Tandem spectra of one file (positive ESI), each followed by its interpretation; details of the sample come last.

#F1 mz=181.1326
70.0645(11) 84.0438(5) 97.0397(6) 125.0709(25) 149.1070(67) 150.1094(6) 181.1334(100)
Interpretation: C10H17N2O+; most likely C10H16N2O as [M+H]+. No structure assigned. RT 72 s.
Peak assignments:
- 70.0645 C4H8N+ (loss of C6H9NO)
- 84.0438 C4H6NO+ (loss of C6H11N)
- 97.0397 C4H5N2O+ (loss of C6H12)
- 125.0709 C6H9N2O+ (loss of C4H8)
- 149.1070 C9H13N2+ (loss of CH4O)
- 181.1334 precursor
Chance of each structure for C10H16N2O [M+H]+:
- 1-oxido-2,5-di(propan-2-yl)pyrazin-1-ium, CC(C)c1c[n+]([O-])c(C(C)C)cn1 0.24
- something else 0.76

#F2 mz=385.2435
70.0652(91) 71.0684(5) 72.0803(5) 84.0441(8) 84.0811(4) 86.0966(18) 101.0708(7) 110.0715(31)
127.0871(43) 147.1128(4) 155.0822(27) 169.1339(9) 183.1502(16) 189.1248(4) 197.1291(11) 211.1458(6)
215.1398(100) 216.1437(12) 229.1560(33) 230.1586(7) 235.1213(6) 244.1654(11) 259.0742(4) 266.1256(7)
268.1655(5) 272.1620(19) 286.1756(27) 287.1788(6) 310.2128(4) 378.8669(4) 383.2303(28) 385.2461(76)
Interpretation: C18H33N4O5+; most likely C18H32N4O5 as [M+H]+. No structure assigned. Likely class: Polypeptides. RT 97 s.
Peak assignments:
- 70.0652 C4H8N+
- 72.0803 C4H10N+
- 84.0441 C4H6NO+
- 86.0966 C5H12N+
- 101.0708 C4H9N2O+
- 110.0715 C5H8N3+
- 127.0871 C6H11N2O+
- 155.0822 C7H11N2O2+
- 169.1339 C9H17N2O+
- 197.1291 C10H17N2O2+ (loss of C8H16N2O3)
- 244.1654 C11H22N3O3+ (loss of C7H11NO2)
- 268.1655 C13H22N3O3+ (loss of C5H11NO2)
- 286.1756 C13H24N3O4+ (loss of C5H9NO)
- 310.2128 C16H28N3O3+ (loss of C2H5NO2)
- 385.2461 precursor

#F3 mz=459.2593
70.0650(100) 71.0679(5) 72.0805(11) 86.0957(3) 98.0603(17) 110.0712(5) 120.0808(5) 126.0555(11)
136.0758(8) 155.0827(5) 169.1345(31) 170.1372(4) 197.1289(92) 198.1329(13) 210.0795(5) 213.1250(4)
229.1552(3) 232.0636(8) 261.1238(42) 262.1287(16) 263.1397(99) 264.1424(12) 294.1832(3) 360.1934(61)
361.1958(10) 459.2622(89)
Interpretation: Small ions: 136.0758 C8H10NO+, 120.0808 C8H10N+, 110.0712 C5H8N3+, 98.0603 C5H8NO+, 72.0805 C4H10N+, 70.0650 C4H8N+. Formula: undetermined. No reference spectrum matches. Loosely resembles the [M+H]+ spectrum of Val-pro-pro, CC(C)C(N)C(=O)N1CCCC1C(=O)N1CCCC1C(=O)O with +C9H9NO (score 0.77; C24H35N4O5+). RT 101 s.

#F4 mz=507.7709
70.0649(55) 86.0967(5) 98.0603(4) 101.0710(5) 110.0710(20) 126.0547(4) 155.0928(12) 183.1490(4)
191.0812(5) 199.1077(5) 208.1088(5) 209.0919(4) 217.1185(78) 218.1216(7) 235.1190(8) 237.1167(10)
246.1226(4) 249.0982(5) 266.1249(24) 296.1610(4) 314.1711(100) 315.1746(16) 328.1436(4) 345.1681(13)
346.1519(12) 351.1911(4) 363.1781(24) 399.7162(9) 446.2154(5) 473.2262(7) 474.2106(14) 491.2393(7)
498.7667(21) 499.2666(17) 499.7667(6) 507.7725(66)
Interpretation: Small ions: 110.0710 C5H8N3+, 86.0967 C5H12N+, 70.0649 C4H8N+. Formula: undetermined. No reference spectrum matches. RT 139 s.

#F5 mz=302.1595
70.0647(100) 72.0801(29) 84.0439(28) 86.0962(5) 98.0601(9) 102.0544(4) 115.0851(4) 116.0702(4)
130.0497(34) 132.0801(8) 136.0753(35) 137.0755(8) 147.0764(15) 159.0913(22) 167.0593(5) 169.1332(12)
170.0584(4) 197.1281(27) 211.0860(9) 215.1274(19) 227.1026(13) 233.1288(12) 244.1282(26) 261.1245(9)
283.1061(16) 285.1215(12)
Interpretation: Small ions: 169.1332 C9H17N2O+, 159.0913 C10H11N2+, 136.0753 C8H10NO+, 130.0497 C5H8NO3+, 98.0601 C5H8NO+, 86.0962 C5H12N+, 84.0439 C4H6NO+, 72.0801 C4H10N+, 70.0647 C4H8N+. Formula: undetermined. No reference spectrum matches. RT 177 s.

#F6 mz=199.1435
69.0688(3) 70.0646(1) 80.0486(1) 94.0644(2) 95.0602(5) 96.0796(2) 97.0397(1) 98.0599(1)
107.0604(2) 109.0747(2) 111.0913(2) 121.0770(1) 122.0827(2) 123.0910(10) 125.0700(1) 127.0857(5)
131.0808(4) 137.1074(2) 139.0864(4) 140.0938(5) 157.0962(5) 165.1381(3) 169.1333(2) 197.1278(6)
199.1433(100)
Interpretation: Tentative composition C10H19N2O2+. RT 184 s.
Peak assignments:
- 69.0688 C5H9+ (loss of C5H10N2O2)
- 70.0646 C4H8N+ (loss of C6H11NO2)
- 80.0486 C5H6N+ (loss of C5H13NO2)
- 94.0644 C6H8N+ (loss of C4H11NO2)
- 95.0602 C5H7N2+ (loss of C5H12O2)
- 97.0397 C4H5N2O+ (loss of C6H14O)
- 98.0599 C5H8NO+ (loss of C5H11NO)
- 107.0604 C6H7N2+ (loss of C4H12O2)
- 111.0913 C6H11N2+ (loss of C4H8O2)
- 122.0827 C7H10N2+•
- 123.0910 C7H11N2+ (loss of C3H8O2)
- 125.0700 C6H9N2O+ (loss of C4H10O)
- 127.0857 C6H11N2O+ (loss of C4H8O)
- 131.0808 C5H11N2O2+ (loss of C5H8)
- 137.1074 C8H13N2+ (loss of C2H6O2)
- 139.0864 C7H11N2O+ (loss of C3H8O)
- 157.0962 C7H13N2O2+ (loss of C3H6)
- 169.1333 C9H17N2O+ (loss of CH2O)
- 199.1433 precursor

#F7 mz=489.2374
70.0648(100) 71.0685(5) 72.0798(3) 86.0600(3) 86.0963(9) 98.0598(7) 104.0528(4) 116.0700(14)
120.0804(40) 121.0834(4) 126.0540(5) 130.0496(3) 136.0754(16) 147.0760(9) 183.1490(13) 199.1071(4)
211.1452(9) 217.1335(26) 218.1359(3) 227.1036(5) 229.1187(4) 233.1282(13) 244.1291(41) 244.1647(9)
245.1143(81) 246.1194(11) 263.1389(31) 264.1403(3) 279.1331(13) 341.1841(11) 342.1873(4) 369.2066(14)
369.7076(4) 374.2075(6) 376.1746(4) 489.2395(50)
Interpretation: Small ions: 147.0760 C5H11N2O3+, 136.0754 C8H10NO+, 120.0804 C8H10N+, 116.0700 C5H10NO2+, 98.0598 C5H8NO+, 86.0963 C5H12N+, 70.0648 C4H8N+. Formula: undetermined. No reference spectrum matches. RT 195 s.

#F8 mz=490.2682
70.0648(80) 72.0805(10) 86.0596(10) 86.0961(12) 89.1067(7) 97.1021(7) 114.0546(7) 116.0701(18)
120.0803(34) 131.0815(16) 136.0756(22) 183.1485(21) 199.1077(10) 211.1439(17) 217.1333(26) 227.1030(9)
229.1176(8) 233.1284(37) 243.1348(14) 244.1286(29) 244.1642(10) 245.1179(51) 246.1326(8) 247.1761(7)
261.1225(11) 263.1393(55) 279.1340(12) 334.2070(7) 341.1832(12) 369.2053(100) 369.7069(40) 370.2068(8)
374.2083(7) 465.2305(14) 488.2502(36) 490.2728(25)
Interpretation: Small ions: 136.0756 C8H10NO+, 131.0815 C5H11N2O2+, 120.0803 C8H10N+, 116.0701 C5H10NO2+, 114.0546 C5H8NO2+, 89.1067 C4H13N2+, 86.0961 C5H12N+, 86.0596 C4H8NO+, 72.0805 C4H10N+, 70.0648 C4H8N+. Formula candidates: C29H36N3O4+ (78% of fragment height). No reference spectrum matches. RT 201 s.

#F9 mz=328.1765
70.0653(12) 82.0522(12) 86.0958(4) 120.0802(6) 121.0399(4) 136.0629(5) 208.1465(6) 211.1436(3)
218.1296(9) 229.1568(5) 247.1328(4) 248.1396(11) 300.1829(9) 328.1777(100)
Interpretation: Mass differences fit CO to 300.1829. Small ions: 120.0802 C8H10N+, 86.0958 C5H12N+, 70.0653 C4H8N+. Formula: undetermined. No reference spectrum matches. RT 221 s.

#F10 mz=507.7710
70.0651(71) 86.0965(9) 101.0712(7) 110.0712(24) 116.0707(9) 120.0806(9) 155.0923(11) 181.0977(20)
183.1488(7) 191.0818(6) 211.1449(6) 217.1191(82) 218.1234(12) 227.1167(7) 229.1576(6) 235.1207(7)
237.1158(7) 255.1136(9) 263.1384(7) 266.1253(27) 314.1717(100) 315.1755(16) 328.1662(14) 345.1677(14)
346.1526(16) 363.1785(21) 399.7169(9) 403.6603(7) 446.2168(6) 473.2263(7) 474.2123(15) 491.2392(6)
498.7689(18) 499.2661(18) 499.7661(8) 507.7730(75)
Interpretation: Small ions: 155.0923 C6H11N4O+, 120.0806 C8H10N+, 116.0707 C5H10NO2+, 110.0712 C5H8N3+, 101.0712 C4H9N2O+, 86.0965 C5H12N+, 70.0651 C4H8N+. Formula: undetermined. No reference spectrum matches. RT 231 s.

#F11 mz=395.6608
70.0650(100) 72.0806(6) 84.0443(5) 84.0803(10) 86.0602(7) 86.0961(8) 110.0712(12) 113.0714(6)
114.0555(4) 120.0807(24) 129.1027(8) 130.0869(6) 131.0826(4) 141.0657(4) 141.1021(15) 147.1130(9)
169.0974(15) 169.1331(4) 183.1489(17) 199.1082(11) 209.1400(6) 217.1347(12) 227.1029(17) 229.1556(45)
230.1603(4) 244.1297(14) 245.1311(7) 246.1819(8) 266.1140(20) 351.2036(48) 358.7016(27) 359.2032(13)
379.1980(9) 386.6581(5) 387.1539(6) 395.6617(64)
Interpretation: Small ions: 147.1130 C6H15N2O2+, 141.1021 C7H13N2O+, 129.1027 C6H13N2O+, 120.0807 C8H10N+, 113.0714 C5H9N2O+, 110.0712 C5H8N3+, 86.0961 C5H12N+, 86.0602 C4H8NO+, 84.0803 C5H10N+, 84.0443 C4H6NO+, 72.0806 C4H10N+, 70.0650 C4H8N+. Formula: undetermined. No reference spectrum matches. RT 238 s.

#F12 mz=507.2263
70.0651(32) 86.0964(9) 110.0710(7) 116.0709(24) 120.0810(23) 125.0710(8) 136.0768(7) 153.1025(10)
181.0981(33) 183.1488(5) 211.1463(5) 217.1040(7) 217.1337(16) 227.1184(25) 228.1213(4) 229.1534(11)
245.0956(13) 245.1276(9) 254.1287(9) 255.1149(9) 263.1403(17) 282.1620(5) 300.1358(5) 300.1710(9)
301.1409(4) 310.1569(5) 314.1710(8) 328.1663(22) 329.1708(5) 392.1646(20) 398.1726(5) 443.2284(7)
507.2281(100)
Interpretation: C24H35N4O6S+; most likely C24H34N4O6S as [M+H]+. No structure assigned. Likely class: Polypeptides. RT 239 s.
Peak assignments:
- 70.0651 C4H8N+
- 86.0964 C5H12N+
- 110.0710 C5H8N3+
- 116.0709 C5H10NO2+
- 120.0810 C8H10N+
- 125.0710 C6H9N2O+
- 153.1025 C8H13N2O+
- 183.1488 C10H19N2O+
- 217.1040 C14H17S+
- 217.1337 C13H17N2O+
- 227.1184 C14H15N2O+
- 229.1534 C11H21N2O3+
- 245.1276 C14H17N2O2+
- 254.1287 C15H16N3O+
- 255.1149 C12H19N2O2S+
- 263.1403 C17H17N3+•
- 282.1620 C14H24N3OS+
- 300.1358 C13H22N3O3S+
- 300.1710 C17H22N3O2+
- 301.1409 C16H19N3O3+•
- 310.1569 C15H24N3O2S+ (loss of C9H11NO4)
- 314.1710 C14H24N3O5+ (loss of C10H11NOS)
- 398.1726 C18H28N3O5S+ (loss of C6H7NO)
- 443.2284 C23H31N4O5+ (loss of CH4OS)
- 507.2281 precursor
Chance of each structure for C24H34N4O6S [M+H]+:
- CS(=O)CCC(N)C(=O)N1CCCC1C(=O)NC(Cc1ccccc1)C(=O)N1CCCC1C(=O)O (in silico) 0.11
- something else 0.89

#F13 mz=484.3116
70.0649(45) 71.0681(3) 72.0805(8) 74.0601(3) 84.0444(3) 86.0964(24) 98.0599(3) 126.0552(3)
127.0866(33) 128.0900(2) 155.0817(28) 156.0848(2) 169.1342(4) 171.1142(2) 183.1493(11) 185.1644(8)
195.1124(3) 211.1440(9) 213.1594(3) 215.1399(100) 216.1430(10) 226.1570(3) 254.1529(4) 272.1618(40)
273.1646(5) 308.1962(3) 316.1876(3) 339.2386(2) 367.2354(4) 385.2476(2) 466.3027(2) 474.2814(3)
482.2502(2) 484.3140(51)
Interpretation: C23H42N5O6+; most likely C23H41N5O6 as [M+H]+. No structure assigned. RT 245 s.
Peak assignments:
- 70.0649 C4H8N+
- 72.0805 C4H10N+
- 86.0964 C5H12N+
- 127.0866 C6H11N2O+
- 155.0817 C7H11N2O2+
- 169.1342 C9H17N2O+
- 183.1493 C10H19N2O+
- 185.1644 C10H21N2O+
- 211.1440 C11H19N2O2+
- 254.1529 C17H20NO+
- 484.3140 precursor
Chance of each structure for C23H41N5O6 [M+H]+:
- CC(C)CC(NC(=O)C(N)C(C)C)C(=O)NCC(=O)N1CCCC1C(=O)NC(C(=O)O)C(C)C 0.47
- CCC(C)C(NC(=O)C(N)C(C)C)C(=O)NCC(=O)N1CCCC1C(=O)NC(C(=O)O)C(C)C (in silico) 0.04
- CCC(C)C(N)C(=O)NC(C(=O)NCC(=O)N1CCCC1C(=O)NC(C(=O)O)C(C)C)C(C)C (in silico) 0.04
- something else 0.45

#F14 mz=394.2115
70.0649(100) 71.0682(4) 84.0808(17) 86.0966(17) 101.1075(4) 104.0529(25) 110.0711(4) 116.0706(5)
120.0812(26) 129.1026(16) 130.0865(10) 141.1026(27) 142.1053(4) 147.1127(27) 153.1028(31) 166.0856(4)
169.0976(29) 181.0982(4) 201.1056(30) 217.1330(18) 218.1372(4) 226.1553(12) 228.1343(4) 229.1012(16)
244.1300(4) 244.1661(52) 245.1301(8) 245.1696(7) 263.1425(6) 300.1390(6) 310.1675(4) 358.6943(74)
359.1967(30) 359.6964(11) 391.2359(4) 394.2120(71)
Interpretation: Small ions: 147.1127 C6H15N2O2+, 141.1026 C7H13N2O+, 130.0865 C6H12NO2+, 129.1026 C6H13N2O+, 120.0812 C8H10N+, 86.0966 C5H12N+, 84.0808 C5H10N+, 70.0649 C4H8N+. Formula: undetermined. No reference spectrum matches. RT 248 s.

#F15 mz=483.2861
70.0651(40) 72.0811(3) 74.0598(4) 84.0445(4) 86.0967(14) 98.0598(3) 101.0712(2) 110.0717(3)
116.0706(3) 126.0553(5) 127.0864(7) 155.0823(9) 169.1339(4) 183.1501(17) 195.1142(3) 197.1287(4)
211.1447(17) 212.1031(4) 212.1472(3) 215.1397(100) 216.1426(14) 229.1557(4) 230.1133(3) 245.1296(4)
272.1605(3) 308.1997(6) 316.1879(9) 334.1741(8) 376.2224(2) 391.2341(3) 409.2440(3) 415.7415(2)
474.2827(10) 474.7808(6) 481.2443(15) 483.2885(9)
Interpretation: Small ions: 127.0864 C6H11N2O+, 86.0967 C5H12N+, 70.0651 C4H8N+. Formula: undetermined. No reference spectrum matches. RT 250 s.

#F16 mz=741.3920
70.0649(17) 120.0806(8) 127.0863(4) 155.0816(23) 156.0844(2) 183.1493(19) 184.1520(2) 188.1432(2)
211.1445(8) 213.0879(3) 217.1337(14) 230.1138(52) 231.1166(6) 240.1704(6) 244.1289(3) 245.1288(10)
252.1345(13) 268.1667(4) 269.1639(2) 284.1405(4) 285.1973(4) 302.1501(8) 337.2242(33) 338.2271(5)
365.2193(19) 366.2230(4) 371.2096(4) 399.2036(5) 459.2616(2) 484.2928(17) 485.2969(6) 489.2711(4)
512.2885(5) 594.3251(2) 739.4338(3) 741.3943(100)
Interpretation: C36H53N8O9+; most likely C36H52N8O9 as [M+H]+. No structure assigned. RT 256 s.
Peak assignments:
- 70.0649 C4H8N+
- 120.0806 C8H10N+
- 127.0863 C6H11N2O+
- 155.0816 C7H11N2O2+
- 183.1493 C10H19N2O+
- 188.1432 C13H18N+
- 211.1445 C11H19N2O2+
- 213.0879 C10H9N6+
- 217.1337 C13H17N2O+
- 240.1704 C12H22N3O2+
- 244.1289 C10H18N3O4+
- 245.1288 C14H17N2O2+
- 252.1345 C12H18N3O3+
- 269.1639 C17H21N2O+
- 302.1501 C16H20N3O3+
- 741.3943 precursor
Chance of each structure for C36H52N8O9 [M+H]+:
- CCC(C)C(NC(=O)C1CCCN1C(=O)CNC(=O)C1CCCN1C(=O)C(N)Cc1ccccc1)C(=O)N1CCCC1C(=O)NC(CC(N)=O)C(=O)O 0.47
- something else 0.53

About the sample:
Sample origin: Burkholderia
MS platform: impact
Medium: LB
Extract: solid-phase extraction
Strain: Burkholderia cenocepacia K56-2
Time: 24 h
Dataset: Burkholderia trimethoprim LB
